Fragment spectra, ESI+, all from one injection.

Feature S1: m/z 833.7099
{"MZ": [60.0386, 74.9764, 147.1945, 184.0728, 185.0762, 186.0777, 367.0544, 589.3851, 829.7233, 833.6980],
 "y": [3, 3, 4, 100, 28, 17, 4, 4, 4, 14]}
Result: C47H98N2O7P+; most likely C47H97N2O7P as [M+H]+. No structure assigned.

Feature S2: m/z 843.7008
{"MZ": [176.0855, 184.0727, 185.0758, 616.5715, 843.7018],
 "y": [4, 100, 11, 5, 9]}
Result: Best ion formula, uncertain: C49H97NO7P+.

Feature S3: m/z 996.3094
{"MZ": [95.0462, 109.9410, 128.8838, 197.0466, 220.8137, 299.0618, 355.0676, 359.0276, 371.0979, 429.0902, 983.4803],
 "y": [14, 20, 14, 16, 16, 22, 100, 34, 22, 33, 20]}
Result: Reads as siloxane background ion.

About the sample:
Organism: Homo sapiens
Mass spectrometer: Thermo Q Exactive Orbitrap
Extract: butanol-methanol 1:1
Genotype: THEM6 overexpression
Strain: CWR22res
Material: prostate cancer cells
Sample: condition: CWR22res_T6_OE; chromatography: Reversed phase; Acquity CSH C18 (100 x 2.1mm, 1.7um)
Study: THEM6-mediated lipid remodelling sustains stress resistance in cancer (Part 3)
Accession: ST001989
